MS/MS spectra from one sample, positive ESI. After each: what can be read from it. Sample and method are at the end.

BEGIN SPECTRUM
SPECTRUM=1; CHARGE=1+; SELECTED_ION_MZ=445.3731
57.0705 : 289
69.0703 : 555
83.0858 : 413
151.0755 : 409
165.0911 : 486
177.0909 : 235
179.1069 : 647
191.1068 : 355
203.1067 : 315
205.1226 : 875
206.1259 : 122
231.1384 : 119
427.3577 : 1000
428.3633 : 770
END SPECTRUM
Fragments with one fitting formula: 83.0858 C6H11+, 69.0703 C5H9+, 57.0705 C4H9+. No confident formula. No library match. Observed at 6.2 min.

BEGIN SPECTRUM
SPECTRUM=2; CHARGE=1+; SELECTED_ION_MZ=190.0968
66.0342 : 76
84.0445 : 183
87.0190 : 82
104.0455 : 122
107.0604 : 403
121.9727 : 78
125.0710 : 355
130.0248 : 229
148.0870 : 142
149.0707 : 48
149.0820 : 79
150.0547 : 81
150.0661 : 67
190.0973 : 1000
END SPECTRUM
Precursor loses C2H2O to 148.0870. Likely formula C10H11N3O ([M+H]+, ion C10H12N3O+). A better scan would help confirm this. (p = 0.82). Observed at 6.2 min.
Structure candidates for C10H11N3O [M+H]+, most likely first: Cc1cc(C)n2c(=O)cc(C)nc2n1 (in silico) (0.18); other (0.82)

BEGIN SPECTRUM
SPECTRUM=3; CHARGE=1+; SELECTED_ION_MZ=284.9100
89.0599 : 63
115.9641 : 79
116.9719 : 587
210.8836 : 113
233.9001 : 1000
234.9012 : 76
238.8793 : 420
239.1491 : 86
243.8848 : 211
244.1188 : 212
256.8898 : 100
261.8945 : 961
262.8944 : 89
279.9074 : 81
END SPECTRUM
Reads as inorganic or metal-containing ion. (p = 0.80). Observed at 6.2 min.

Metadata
Species: Rattus norvegicus
Acquired on: Q Exactive
Study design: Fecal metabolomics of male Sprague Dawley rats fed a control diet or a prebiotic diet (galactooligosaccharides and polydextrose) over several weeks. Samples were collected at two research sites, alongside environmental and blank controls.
Material: feces
Dataset: ONR RatStudy
MassIVE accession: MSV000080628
